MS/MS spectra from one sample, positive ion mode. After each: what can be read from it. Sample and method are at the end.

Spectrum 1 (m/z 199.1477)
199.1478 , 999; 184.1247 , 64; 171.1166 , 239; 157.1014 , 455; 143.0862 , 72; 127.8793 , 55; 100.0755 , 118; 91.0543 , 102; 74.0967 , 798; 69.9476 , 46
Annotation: Ion formula C15H19+; adduct and structure open. Elutes at 7.0 min.

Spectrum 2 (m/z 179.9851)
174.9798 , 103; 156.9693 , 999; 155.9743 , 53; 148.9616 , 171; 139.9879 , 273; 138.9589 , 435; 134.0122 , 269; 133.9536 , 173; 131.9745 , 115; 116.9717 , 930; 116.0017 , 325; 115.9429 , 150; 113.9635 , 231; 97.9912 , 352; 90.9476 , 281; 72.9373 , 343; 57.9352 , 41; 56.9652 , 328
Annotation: Probably not a sample metabolite as such: iron adduct ion, FeC5H6N3O+. Elutes at 7.3 min.

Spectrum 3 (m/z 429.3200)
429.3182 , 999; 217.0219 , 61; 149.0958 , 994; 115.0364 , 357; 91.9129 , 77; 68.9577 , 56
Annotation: Tentative composition C22H46NaO6+. This scan alone may not settle the call. Elutes at 6.8 min.
Peak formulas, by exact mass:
429.3182 = C22H46NaO6+ precursor
149.0958 = C10H13O+
115.0364 = C3H8NaO3+

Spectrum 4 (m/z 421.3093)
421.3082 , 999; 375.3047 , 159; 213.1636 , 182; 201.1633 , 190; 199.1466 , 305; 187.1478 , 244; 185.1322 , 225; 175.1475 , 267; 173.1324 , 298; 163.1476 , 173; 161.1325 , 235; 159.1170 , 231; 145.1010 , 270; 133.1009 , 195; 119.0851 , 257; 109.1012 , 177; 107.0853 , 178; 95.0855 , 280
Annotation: Ion formula C29H41O2+; adduct and structure open. Elutes at 7.0 min.
Peak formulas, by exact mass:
421.3082 = C29H41O2+ precursor
375.3047 = C28H39+ (loss of CH2O2)
213.1636 = C16H21+
201.1633 = C15H21+
187.1478 = C14H19+
185.1322 = C14H17+
175.1475 = C13H19+
173.1324 = C13H17+
163.1476 = C12H19+
161.1325 = C12H17+
159.1170 = C12H15+
145.1010 = C11H13+
133.1009 = C10H13+
119.0851 = C9H11+
109.1012 = C8H13+
107.0853 = C8H11+
95.0855 = C7H11+

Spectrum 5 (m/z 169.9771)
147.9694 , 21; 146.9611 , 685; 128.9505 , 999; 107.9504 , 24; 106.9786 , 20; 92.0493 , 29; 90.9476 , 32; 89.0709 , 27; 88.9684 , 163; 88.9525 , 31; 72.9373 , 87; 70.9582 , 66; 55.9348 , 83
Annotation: Reads as inorganic or metal-containing ion. Elutes at 7.2 min.

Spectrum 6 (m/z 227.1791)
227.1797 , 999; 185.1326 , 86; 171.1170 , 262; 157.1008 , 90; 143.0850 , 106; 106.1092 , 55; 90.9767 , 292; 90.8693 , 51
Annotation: Ion formula C17H23+; adduct and structure open. Elutes at 7.3 min.
Peak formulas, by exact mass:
227.1797 = C17H23+ precursor
185.1326 = C14H17+ (loss of C3H6)
171.1170 = C13H15+ (loss of C4H8)
157.1008 = C12H13+ (loss of C5H10)
143.0850 = C11H11+ (loss of C6H12)

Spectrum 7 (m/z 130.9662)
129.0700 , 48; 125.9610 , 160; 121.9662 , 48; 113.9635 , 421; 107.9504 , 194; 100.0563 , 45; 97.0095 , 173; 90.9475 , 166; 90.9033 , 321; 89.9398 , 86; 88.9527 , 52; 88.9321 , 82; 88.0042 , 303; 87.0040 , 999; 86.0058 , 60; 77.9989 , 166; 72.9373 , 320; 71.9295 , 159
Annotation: Reads as inorganic or metal-containing ion. Elutes at 6.9 min.

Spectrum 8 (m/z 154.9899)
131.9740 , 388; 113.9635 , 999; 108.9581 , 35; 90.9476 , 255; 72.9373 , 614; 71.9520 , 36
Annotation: Reads as inorganic or metal-containing ion. Elutes at 7.0 min.

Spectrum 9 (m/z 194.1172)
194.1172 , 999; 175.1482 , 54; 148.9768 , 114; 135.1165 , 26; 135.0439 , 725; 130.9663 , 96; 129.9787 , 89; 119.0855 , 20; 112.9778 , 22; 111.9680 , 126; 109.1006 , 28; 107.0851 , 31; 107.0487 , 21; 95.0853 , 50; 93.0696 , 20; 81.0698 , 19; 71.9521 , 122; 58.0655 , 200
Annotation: Tentatively (4-carboxyphenyl)methyl-trimethylazanium, C[N+](C)(C)Cc1ccc(C(=O)O)cc1 (C11H16NO2, [M]+). Elutes at 7.2 min.
Peak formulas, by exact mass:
194.1172 = C11H16NO2+ precursor
135.0439 = C8H7O2+ (loss of C3H9N)
107.0851 = C8H11+ (loss of C3H5NO2)
95.0853 = C7H11+ (loss of C4H5NO2)
58.0655 = C3H8N+
Chance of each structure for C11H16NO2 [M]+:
(4-carboxyphenyl)methyl-trimethylazanium, C[N+](C)(C)Cc1ccc(C(=O)O)cc1, p=51%
not listed, p=49%

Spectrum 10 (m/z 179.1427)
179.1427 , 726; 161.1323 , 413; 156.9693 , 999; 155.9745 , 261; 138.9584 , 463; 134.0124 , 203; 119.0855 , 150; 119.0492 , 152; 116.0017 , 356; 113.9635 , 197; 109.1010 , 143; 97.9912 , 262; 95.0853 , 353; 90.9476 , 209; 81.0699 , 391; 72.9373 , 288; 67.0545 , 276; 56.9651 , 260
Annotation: Ion C12H19O+, likely [M+H]+ of C12H18O; structure open. Some main peaks are unassigned, so the spectrum may be mixed. Elutes at 7.2 min.

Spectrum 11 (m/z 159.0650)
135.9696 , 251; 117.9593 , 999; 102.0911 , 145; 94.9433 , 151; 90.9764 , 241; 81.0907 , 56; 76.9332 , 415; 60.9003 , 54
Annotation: Reads as inorganic or metal-containing ion. Elutes at 7.4 min.

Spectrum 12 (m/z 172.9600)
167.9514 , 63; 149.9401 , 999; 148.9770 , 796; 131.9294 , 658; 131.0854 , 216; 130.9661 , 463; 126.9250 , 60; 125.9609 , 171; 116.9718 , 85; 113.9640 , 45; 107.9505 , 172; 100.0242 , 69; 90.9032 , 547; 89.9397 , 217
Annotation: Reads as inorganic or metal-containing ion. Elutes at 7.3 min.

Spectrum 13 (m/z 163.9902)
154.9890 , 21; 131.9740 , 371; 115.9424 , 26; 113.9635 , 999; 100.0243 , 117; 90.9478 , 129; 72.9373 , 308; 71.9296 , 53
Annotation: Reads as inorganic or metal-containing ion. Elutes at 6.9 min.

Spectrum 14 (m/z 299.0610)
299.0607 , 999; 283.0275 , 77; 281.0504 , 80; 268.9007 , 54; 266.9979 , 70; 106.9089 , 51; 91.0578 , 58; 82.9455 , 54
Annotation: Tentative composition C12H16N2O3PS+. This scan alone may not settle the call. Elutes at 7.6 min.

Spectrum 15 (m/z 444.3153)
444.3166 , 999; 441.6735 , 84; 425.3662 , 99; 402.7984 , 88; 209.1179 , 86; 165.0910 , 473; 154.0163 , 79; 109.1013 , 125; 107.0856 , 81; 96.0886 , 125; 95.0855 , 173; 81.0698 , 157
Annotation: By mass alone: 109.1013 C8H13+, 107.0856 C8H11+, 95.0855 C7H11+, 81.0698 C6H9+. Elutes at 7.1 min.

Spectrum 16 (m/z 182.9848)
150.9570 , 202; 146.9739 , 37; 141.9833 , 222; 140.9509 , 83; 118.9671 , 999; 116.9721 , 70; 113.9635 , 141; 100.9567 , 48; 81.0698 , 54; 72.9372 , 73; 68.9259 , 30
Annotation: Reads as inorganic or metal-containing ion. Elutes at 7.2 min.

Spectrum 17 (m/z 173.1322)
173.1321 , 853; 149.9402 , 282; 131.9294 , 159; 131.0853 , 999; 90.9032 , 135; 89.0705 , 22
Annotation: Tentative composition C13H17+. This scan alone may not settle the call. Elutes at 7.0 min.
Peak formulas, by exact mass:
173.1321 = C13H17+ precursor
131.0853 = C10H11+ (loss of C3H6)

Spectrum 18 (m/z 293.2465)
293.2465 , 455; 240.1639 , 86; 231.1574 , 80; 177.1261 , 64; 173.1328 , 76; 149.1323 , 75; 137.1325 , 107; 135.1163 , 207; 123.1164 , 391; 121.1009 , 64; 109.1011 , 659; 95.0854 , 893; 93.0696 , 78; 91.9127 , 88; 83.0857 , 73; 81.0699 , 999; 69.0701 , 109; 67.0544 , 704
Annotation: Probably FA 18:3 methyl ester, C19H32O2, as [M+H]+. Elutes at 7.1 min.
Peak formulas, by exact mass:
293.2465 = C19H33O2+ precursor
149.1323 = C11H17+
137.1325 = C10H17+
135.1163 = C10H15+
123.1164 = C9H15+
121.1009 = C9H13+
109.1011 = C8H13+
95.0854 = C7H11+
93.0696 = C7H9+
83.0857 = C6H11+
81.0699 = C6H9+
69.0701 = C5H9+
67.0544 = C5H7+

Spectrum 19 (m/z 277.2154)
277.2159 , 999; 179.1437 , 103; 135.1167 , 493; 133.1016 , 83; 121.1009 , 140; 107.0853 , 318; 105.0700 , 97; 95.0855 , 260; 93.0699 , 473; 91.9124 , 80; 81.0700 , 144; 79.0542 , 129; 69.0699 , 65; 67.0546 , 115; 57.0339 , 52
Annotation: Probably FA 18:3;O, C18H30O3, as [M+H-H2O]+. Elutes at 7.5 min.
Peak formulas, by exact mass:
277.2159 = C18H29O2+ precursor
179.1437 = C12H19O+ (loss of C6H10O)
135.1167 = C10H15+
133.1016 = C10H13+
121.1009 = C9H13+
107.0853 = C8H11+
105.0700 = C8H9+
95.0855 = C7H11+
93.0699 = C7H9+
81.0700 = C6H9+
79.0542 = C6H7+
69.0699 = C5H9+
67.0546 = C5H7+
57.0339 = C3H5O+

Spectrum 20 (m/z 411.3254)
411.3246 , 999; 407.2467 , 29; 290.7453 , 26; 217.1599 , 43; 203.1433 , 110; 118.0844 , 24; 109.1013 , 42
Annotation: Tentative composition C28H43O2+. Elutes at 7.3 min.
Peak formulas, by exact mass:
411.3246 = C28H43O2+ precursor
203.1433 = C14H19O+
109.1013 = C8H13+
Chance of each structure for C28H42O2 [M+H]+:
CCC(C)c1ccc(OC(CC2CCCCC2)OC2CC3CC2C2CCCC32)cc1, p=11%
CCC(C)c1ccc(OC(OC2CC3CC2C2CCCC32)C2(C)CCCCC2)cc1, p=7%
not listed, p=82%

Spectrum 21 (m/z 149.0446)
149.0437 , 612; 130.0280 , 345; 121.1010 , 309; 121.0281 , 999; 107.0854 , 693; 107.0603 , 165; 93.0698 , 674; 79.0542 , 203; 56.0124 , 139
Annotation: By mass alone: 79.0542 C6H7+, 56.0124 C2H2NO+. Elutes at 7.6 min.

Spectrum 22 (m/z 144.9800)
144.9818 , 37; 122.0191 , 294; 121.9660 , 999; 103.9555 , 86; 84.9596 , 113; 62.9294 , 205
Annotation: Reads as inorganic or metal-containing ion. Elutes at 6.9 min.

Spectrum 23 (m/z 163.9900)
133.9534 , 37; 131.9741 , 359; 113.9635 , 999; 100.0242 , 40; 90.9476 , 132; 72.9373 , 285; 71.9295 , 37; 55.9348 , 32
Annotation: Reads as inorganic or metal-containing ion. Elutes at 7.4 min.

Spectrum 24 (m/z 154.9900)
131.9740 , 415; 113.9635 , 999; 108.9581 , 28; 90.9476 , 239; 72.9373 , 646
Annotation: Reads as inorganic or metal-containing ion. Elutes at 7.5 min.

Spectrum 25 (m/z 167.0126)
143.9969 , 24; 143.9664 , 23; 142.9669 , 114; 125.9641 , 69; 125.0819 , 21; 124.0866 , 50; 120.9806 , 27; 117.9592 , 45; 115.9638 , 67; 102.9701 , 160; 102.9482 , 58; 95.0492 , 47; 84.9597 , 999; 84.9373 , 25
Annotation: Reads as inorganic or metal-containing ion. Elutes at 7.4 min.

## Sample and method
Sample origin: Mus musculus
Acquired on: Q Exactive
Material: stool
Sleep: ad libitum
Strain: C57BL/6N
Extract: methanol-water (1:1)
Treatment: BBS (control)
Time: pre sleep deprivation
Latitude and longitude as deposited: 42.06 N, 87.67 W
Method: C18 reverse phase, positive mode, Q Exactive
Data set: ONR Primary - Stool
Keywords: sleep, GNPS, ONR, Stool, Metabolomics
